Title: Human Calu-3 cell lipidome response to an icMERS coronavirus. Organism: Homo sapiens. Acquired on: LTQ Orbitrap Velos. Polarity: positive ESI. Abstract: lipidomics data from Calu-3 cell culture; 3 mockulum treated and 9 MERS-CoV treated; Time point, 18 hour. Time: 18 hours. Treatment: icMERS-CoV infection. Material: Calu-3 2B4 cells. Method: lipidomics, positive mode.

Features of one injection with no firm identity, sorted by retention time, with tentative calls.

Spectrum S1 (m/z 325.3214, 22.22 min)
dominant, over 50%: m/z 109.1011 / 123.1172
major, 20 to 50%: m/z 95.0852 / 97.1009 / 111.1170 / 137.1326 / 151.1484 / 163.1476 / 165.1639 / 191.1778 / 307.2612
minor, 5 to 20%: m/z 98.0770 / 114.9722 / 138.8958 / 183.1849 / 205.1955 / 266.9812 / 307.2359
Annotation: Ion formula probably C20H41N2O+. A better scan would help confirm this. (p = 0.73).
Peak formulas, by exact mass: 183.1849 = C11H23N2+ | 165.1639 = C12H21+ | 163.1476 = C12H19+ | 151.1484 = C11H19+ | 137.1326 = C10H17+ | 123.1172 = C9H15+ | 111.1170 = C8H15+ | 109.1011 = C8H13+ | 97.1009 = C7H13+ | 95.0852 = C7H11+

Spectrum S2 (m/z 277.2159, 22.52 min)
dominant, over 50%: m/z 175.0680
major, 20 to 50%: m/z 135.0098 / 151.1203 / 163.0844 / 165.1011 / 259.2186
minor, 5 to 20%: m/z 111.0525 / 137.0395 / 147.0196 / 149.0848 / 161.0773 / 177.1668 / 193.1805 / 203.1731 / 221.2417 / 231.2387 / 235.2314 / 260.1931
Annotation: The ion is C18H29O2+. A better scan would help confirm this. Much of the strong signal is not assigned to this ion.

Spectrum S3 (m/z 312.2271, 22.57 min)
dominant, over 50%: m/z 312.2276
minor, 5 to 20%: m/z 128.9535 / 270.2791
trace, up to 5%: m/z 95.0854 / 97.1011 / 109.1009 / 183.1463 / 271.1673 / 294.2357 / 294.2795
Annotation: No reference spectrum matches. No formula scored well. Low-mass fragments fit 109.1009 C8H13+, 97.1011 C7H13+, 95.0854 C7H11+.

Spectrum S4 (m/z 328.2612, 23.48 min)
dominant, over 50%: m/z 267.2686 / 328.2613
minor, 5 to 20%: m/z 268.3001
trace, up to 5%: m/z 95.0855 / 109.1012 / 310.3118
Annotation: A weak lead: FA 20:3 amide, C20H35NO, [M+Na]+. This ion alone may not settle the call. (p = 0.75)

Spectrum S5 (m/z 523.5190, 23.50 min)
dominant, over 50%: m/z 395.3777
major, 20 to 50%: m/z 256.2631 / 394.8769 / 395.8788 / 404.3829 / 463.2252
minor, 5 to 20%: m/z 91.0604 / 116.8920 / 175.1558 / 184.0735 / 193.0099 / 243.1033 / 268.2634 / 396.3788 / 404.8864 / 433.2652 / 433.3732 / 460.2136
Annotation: Ion formula probably C33H67N2O2+. A better scan would help confirm this.

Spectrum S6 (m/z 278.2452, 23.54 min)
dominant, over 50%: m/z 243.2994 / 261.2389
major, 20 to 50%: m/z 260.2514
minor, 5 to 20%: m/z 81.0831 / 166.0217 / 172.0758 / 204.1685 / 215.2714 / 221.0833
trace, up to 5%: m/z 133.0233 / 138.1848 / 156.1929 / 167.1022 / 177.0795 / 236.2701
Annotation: Ion formula probably C16H33NNaO+. This ion alone may not settle the call. Much of the strong signal is not assigned to this ion.

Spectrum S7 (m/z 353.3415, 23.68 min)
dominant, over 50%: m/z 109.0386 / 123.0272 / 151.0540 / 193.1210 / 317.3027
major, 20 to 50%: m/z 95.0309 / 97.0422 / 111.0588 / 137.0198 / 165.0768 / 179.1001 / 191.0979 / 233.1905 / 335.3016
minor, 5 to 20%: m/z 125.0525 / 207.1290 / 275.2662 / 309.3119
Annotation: The ion is C23H45O2+. A better scan would help confirm this. Much of the strong signal is not assigned to this ion.

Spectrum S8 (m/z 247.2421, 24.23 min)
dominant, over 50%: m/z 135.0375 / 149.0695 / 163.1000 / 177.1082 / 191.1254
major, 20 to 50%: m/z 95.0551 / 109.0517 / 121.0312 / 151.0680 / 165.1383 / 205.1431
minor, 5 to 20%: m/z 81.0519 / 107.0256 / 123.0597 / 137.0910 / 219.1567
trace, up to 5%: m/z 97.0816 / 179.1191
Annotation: The ion is C18H31+. A better scan would help confirm this. Much of the strong signal is not assigned to this ion.

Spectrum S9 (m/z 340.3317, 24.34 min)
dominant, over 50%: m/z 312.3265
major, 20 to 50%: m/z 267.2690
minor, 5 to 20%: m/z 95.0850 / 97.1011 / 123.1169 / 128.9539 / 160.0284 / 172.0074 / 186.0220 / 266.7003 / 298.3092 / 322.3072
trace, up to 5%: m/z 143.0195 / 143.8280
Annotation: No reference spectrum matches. Ranked ion formulas (unconfirmed): C20H42N3O+, score 0.62. Top candidate: [M+H]+ of C20H41N3O. If C20H42N3O+: peaks explained: 267.2690 C18H35O+, 123.1169 C9H15+, 97.1011 C7H13+, 95.0850 C7H11+.

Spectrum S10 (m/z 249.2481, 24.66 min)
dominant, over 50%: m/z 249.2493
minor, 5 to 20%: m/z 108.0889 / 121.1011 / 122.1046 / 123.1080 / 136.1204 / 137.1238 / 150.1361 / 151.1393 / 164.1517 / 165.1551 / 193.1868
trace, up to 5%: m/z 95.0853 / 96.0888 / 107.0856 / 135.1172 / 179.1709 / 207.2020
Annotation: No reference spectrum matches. No formula scored well. Precursor loses C3H6 to 207.2020, C4H8 to 193.1868.

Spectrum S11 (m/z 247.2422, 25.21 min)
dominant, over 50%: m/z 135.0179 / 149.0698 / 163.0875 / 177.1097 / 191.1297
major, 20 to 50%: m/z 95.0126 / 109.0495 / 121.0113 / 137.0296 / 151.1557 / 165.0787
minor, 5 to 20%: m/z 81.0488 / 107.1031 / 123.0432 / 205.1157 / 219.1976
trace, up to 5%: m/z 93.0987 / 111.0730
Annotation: The ion is C18H31+. A better scan would help confirm this. Much of the strong signal is not assigned to this ion.

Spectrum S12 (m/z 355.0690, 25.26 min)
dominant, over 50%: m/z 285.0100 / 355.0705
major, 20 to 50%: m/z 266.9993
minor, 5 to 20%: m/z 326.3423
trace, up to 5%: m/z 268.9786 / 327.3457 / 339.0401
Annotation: Reads as siloxane background ion. (p = 0.95)

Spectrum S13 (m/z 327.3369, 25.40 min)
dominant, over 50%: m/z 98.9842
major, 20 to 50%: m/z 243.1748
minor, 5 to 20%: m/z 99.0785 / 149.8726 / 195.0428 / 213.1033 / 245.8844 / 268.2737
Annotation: The ion is C20H43N2O+. A better scan would help confirm this.

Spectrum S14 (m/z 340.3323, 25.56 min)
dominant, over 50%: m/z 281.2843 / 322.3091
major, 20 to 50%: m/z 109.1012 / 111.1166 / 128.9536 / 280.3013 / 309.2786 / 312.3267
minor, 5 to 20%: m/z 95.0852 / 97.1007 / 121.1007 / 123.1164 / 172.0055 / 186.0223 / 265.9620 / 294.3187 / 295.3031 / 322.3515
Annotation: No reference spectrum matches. No formula scored well. Low-mass fragments fit 123.1164 C9H15+, 121.1007 C9H13+, 111.1166 C8H15+, 109.1012 C8H13+, 97.1007 C7H13+, 95.0852 C7H11+.

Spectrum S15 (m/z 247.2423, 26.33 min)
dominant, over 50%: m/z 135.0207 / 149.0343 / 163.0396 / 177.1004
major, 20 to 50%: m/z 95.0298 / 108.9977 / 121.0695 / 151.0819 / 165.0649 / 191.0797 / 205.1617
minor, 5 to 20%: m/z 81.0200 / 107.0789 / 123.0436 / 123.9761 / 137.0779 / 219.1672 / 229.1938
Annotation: The ion is C18H31+. A better scan would help confirm this. Much of the strong signal is not assigned to this ion.

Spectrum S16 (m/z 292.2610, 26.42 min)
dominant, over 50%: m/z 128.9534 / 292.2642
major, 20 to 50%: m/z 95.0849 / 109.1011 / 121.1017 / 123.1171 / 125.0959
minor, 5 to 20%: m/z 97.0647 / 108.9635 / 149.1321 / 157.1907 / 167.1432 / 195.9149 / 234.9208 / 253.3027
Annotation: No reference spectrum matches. No formula scored well. Low-mass fragments fit 95.0849 C7H11+.

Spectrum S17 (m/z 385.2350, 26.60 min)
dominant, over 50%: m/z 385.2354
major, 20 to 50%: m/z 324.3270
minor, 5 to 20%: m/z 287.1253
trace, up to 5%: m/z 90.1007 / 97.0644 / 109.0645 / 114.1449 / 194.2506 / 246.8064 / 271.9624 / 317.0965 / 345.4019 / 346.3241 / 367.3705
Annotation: Ion C22H34NaO4+, likely [M+Na]+ of C22H34O4; structure open.

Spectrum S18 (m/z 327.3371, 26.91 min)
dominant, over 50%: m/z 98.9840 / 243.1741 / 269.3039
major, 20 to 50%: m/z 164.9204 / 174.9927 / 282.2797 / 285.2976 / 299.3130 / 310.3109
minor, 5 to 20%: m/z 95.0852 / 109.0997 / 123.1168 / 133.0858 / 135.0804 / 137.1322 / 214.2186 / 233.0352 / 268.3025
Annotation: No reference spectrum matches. No formula scored well. Precursor loses NH3 to 310.3109, C2H7N to 282.2797. Low-mass fragments fit 123.1168 C9H15+, 95.0852 C7H11+.

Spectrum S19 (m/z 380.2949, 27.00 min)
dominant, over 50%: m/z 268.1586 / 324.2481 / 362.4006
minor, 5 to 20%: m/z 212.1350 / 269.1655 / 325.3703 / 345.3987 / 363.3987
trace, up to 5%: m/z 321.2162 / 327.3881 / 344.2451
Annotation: The ion is C26H38NO+. A better scan would help confirm this. Much of the strong signal is not assigned to this ion.

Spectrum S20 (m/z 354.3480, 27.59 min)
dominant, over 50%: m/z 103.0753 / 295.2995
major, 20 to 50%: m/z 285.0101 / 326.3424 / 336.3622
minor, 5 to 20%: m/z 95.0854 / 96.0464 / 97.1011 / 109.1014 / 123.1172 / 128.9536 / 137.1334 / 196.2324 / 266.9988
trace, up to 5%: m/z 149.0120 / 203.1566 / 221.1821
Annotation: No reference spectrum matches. No formula scored well. Low-mass fragments fit 123.1172 C9H15+, 109.1014 C8H13+, 103.0753 C5H11O2+, 97.1011 C7H13+, 95.0854 C7H11+.

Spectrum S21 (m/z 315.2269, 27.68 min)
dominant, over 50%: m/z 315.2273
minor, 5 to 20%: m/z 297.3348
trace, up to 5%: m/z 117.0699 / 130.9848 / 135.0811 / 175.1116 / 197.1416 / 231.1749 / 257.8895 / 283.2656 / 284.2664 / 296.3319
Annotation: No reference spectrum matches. No formula scored well.

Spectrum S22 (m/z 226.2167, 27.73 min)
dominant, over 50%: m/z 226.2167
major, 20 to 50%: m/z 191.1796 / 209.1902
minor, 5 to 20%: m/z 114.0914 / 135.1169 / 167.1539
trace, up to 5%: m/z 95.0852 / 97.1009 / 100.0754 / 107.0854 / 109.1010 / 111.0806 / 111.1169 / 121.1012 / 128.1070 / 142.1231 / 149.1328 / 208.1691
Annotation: A weak lead: FA 14:1 amide, C14H27NO, [M+H]+. (p = 0.55).
Peak formulas, by exact mass: 226.2167 = C14H28NO+ (precursor) | 209.1902 = C14H25O+ (NH3 lost) | 191.1796 = C14H23+ (H2O + NH3 lost) | 149.1328 = C11H17+ (C3H11NO lost) | 142.1231 = C8H16NO+ (C6H12 lost) | 128.1070 = C7H14NO+ (C7H14 lost) | 121.1012 = C9H13+ | 114.0914 = C6H12NO+ | 111.1169 = C8H15+ | 111.0806 = C7H11O+ | 109.1010 = C8H13+ | 107.0854 = C8H11+ | 100.0754 = C5H10NO+ | 97.1009 = C7H13+ | 95.0852 = C7H11+

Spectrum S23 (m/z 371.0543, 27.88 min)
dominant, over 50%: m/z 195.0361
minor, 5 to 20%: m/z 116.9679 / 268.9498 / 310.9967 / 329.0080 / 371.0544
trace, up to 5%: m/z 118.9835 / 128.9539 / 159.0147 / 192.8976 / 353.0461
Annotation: Reads as metal adduct ion. A better scan would help confirm this. (p = 0.76)

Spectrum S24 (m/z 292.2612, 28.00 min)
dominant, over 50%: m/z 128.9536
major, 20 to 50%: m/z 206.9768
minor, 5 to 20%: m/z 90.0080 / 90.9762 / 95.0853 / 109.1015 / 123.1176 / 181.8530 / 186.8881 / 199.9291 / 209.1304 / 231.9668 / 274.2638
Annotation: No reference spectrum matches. No formula scored well.

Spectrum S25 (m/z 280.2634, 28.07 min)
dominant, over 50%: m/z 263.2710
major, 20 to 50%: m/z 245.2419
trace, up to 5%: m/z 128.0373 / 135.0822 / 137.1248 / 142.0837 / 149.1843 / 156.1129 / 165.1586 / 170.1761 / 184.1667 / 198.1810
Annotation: The ion is C18H34NO+. A better scan would help confirm this. Much of the strong signal is not assigned to this ion.
